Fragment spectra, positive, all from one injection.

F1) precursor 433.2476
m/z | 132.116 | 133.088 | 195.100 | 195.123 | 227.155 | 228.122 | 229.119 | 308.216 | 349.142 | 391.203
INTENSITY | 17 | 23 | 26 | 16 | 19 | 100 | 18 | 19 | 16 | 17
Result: Losses from the precursor: C3H6 to 391.203. Tentative composition C21H37O9+. A better scan would help confirm this. Much of the strong signal is not assigned to this ion. Retention time: 4.1 min.

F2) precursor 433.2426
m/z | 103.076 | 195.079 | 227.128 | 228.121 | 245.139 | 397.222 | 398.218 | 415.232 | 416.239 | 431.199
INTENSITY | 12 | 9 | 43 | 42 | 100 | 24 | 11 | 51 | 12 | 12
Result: Losses from the precursor: H2O to 415.232, 2 H2O to 397.222. Tentative composition C21H37O9+. Retention time: 4.3 min.

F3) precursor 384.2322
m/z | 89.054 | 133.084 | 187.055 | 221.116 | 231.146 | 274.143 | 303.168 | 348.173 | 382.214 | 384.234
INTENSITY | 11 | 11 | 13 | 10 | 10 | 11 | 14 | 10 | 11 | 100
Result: Tentative composition C18H35NNaO6+. Another ion of the same compound would help confirm this. Retention time: 3.3 min.

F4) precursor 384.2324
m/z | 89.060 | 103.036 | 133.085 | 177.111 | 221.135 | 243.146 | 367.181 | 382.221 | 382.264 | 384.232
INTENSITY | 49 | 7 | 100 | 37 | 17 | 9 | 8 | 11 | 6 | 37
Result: Likely formula C18H35NO6 ([M+Na]+, ion C18H35NNaO6+). Likely class: Carboxylic acids and derivatives. Another ion of the same compound would help confirm this. Estimated probability 0.90. Retention time: 3.2 min.

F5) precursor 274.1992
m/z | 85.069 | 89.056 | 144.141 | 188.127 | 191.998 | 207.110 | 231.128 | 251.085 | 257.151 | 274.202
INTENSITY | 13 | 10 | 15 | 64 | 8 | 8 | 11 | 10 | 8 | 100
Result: Tentative composition C14H28NO4+. A better scan would help confirm this. Retention time: 3.8 min.

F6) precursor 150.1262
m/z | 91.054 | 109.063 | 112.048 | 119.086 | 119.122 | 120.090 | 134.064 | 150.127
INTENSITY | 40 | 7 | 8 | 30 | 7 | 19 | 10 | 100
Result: Ion formula C10H16N+; adduct and structure open. Likely class: Benzene and substituted derivatives. A better scan would help confirm this. Estimated probability 0.93. Retention time: 3.1 min.

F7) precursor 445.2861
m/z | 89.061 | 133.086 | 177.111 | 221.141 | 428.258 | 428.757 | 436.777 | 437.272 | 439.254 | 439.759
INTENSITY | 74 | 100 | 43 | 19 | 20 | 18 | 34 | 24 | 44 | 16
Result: Losses from the precursor: NH3 to 428.258. By mass alone: 89.061 C4H9O2+. No confident formula. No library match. Retention time: 3.3 min.

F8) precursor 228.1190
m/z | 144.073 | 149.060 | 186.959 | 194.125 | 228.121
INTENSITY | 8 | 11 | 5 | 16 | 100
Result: Ion formula C9H19NNaO4+; adduct and structure open. Another ion of the same compound would help confirm this. Retention time: 4.2 min.

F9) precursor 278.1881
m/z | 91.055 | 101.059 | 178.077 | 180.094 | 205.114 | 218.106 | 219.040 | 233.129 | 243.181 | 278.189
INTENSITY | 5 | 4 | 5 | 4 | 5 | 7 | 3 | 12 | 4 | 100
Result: Losses from the precursor: C2H7N to 233.129. Tentative composition C20H24N+. Retention time: 4.1 min.

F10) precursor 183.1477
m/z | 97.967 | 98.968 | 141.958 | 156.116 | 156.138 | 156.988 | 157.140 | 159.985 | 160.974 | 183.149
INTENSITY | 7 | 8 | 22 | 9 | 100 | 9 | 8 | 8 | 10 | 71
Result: Losses from the precursor: HCN to 156.138. Likely formula C10H18N2O ([M+H]+, ion C10H19N2O+). A better scan would help confirm this. Estimated probability 0.86. Retention time: 3.3 min.

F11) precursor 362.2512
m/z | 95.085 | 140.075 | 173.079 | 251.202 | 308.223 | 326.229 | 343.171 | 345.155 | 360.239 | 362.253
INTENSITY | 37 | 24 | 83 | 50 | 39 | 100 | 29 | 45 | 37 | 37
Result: Losses from the precursor: 2 H2O to 326.229. Ion formula C18H36NO6+; adduct and structure open. A better scan would help confirm this. Retention time: 3.3 min.

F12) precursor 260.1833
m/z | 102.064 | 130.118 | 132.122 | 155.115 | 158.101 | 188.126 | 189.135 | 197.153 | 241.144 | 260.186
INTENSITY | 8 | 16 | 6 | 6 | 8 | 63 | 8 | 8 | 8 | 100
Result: Candidate ion formulas, none certain: C13H26NO4+ (39% of fragment height). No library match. Retention time: 3.5 min.

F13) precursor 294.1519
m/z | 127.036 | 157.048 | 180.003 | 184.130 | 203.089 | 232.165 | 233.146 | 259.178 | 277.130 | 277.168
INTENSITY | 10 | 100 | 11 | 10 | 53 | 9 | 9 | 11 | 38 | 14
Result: Losses from the precursor: C3H9NO2 to 203.089. Tentative composition C12H24NO7+. Another ion of the same compound would help confirm this. Estimated probability 0.61. Retention time: 3.9 min.

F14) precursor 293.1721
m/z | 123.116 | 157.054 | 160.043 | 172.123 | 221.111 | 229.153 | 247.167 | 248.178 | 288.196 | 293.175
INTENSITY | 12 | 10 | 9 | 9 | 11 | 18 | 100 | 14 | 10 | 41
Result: Losses from the precursor: CH2O2 to 247.167. Likely formula C17H24O4 ([M+H]+, ion C17H25O4+). A better scan would help confirm this. Estimated probability 0.78. Retention time: 3.9 min.

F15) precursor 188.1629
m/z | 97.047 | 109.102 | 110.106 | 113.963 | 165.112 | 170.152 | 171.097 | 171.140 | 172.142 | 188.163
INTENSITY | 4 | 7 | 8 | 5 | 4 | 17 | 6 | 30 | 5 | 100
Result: Losses from the precursor: H2O to 170.152. Tentative composition C10H22NO2+. Estimated probability 0.52. Retention time: 3.7 min.
Ranked candidates for C10H21NO2 [M+H]+: 4-ethyl-N-(2-hydroxyethyl)hexanamide, CCC(CC)CCC(=O)NCCO: 0.14; other: 0.86

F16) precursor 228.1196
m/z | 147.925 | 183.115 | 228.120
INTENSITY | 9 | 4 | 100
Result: Ion formula C9H19NNaO4+; adduct and structure open. Another ion of the same compound would help confirm this. Retention time: 4.1 min.

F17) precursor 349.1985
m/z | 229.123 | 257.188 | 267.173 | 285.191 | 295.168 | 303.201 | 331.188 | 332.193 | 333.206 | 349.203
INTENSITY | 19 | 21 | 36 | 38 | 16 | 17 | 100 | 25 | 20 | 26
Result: Losses from the precursor: H2O to 331.188, 3 H2O to 295.168. Tentative composition C20H29O5+. Estimated probability 0.62. Retention time: 4.0 min.

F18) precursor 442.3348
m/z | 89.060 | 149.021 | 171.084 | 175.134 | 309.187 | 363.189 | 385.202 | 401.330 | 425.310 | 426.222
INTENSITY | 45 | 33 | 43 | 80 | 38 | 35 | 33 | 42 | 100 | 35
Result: Losses from the precursor: NH3 to 425.310. By mass alone: 89.060 C4H9O2+. No confident formula. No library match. Retention time: 4.1 min.

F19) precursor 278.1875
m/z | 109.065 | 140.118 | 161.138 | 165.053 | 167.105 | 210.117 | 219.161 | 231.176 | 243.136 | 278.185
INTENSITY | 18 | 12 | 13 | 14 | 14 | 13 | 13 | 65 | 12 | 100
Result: Tentative composition C20H24N+. A better scan would help confirm this. Retention time: 4.3 min.

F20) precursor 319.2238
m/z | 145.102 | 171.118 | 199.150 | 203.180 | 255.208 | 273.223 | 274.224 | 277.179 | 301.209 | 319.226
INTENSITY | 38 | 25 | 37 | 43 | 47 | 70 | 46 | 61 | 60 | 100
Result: Losses from the precursor: C3H6 to 277.179, CH2O2 + H2O to 255.208. Tentative composition C20H31O3+. Estimated probability 0.58. Retention time: 4.3 min.

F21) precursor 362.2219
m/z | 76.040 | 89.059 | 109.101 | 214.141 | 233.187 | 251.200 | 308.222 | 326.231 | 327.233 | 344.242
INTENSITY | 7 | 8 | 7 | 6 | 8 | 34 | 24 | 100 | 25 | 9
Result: By mass alone: 89.059 C4H9O2+, 76.040 C2H6NO2+. No confident formula. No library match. Retention time: 3.2 min.

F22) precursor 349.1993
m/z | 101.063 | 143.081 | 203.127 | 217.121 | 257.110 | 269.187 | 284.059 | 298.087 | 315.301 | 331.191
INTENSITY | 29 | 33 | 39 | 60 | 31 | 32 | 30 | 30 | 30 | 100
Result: Losses from the precursor: H2O to 331.191. Ion formula C20H29O5+; adduct and structure open. A better scan would help confirm this. Much of the strong signal is not assigned to this ion. Retention time: 4.0 min.

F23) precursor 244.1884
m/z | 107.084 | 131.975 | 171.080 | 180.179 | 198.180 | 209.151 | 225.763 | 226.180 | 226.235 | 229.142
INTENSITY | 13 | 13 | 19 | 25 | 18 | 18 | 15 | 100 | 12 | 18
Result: Losses from the precursor: H2O to 226.180, H2O + NH3 to 209.151. Tentative composition C13H26NO3+. Retention time: 4.1 min.

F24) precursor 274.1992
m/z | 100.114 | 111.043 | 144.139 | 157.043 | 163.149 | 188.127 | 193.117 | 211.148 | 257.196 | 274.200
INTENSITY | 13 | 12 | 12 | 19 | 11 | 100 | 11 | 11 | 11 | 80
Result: Tentative composition C14H28NO4+. A better scan would help confirm this. Estimated probability 0.82. Retention time: 3.9 min.

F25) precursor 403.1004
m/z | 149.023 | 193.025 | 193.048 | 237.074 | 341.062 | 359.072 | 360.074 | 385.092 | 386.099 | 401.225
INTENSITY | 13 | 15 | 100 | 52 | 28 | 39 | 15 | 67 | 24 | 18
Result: Losses from the precursor: H2O to 385.092. [M+H]+ of C20H18O9; best candidate, uncertain: O=C(O)c1ccc(C(=O)OCCOC(=O)c2ccc(C(=O)OCCO)cc2)cc1. Estimated probability 0.51. Retention time: 4.2 min.
Ranked candidates for C20H18O9 [M+H]+: O=C(O)c1ccc(C(=O)OCCOC(=O)c2ccc(C(=O)OCCO)cc2)cc1: 0.51; O=C(O)c1ccc(C(=O)OCCOCCOC(=O)c2ccc(C(=O)O)cc2)cc1: 0.03; other: 0.46

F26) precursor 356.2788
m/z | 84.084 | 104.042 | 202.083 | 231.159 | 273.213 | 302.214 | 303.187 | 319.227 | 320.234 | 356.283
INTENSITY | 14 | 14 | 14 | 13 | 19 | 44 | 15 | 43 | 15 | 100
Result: Tentative composition C20H38NO4+. A better scan would help confirm this. Much of the strong signal is not assigned to this ion. Retention time: 4.3 min.

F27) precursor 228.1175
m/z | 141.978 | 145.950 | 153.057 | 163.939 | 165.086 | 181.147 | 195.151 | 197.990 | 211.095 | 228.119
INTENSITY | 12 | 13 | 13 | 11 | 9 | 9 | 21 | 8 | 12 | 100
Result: Tentative composition C9H19NNaO4+. Another ion of the same compound would help confirm this. Retention time: 3.4 min.

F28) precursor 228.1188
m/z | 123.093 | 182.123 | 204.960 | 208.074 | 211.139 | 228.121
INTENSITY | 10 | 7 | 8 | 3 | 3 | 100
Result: Ion formula C9H19NNaO4+; adduct and structure open. Another ion of the same compound would help confirm this. Retention time: 3.4 min.

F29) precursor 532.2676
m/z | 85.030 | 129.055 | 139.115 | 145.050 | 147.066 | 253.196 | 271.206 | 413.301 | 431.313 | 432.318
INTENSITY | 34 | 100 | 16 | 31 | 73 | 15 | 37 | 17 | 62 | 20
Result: By mass alone: 85.030 C4H5O2+. No confident formula. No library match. Retention time: 3.9 min.

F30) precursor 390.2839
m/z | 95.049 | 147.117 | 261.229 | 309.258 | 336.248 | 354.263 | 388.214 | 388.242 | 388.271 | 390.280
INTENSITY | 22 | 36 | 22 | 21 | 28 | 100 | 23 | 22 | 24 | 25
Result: Losses from the precursor: 2 H2O to 354.263. Tentative composition C20H40NO6+. Much of the strong signal is not assigned to this ion. Retention time: 3.9 min.

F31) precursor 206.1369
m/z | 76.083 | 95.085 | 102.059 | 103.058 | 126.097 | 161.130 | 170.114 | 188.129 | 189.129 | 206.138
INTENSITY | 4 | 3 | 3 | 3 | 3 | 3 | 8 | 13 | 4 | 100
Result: Ion formula C9H20NO4+; adduct and structure open. A better scan would help confirm this. Retention time: 3.6 min.

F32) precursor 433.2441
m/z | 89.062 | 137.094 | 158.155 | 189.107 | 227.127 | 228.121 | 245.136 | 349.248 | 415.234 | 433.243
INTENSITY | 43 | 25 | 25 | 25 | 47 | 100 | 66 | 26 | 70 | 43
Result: Losses from the precursor: H2O to 415.234. Ion formula C21H37O9+; adduct and structure open. A better scan would help confirm this. Much of the strong signal is not assigned to this ion. Retention time: 4.3 min.

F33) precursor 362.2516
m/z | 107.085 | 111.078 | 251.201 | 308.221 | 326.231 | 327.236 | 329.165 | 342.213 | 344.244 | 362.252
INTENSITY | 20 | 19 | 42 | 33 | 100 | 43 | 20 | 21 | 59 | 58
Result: Losses from the precursor: H2O to 344.244, 2 H2O to 326.231, 3 H2O to 308.221. Ion formula C18H36NO6+; adduct and structure open. A better scan would help confirm this. Retention time: 3.2 min.

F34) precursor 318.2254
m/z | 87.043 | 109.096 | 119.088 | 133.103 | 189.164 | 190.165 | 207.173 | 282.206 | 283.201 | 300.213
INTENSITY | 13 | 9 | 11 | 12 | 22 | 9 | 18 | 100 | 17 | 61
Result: Losses from the precursor: H2O to 300.213, 2 H2O to 282.206. By mass alone: 87.043 C4H7O2+. Candidate ion formulas, none certain: C16H32NO5+ (50% of fragment height). The first would be C16H31NO5 as [M+H]+. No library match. Retention time: 3.3 min.

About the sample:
Species: Homo sapiens
Mass spectrometer: maXis
Preparation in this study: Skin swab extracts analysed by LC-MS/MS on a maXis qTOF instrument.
This injection: material: skin swab extract
Study: skin swabs
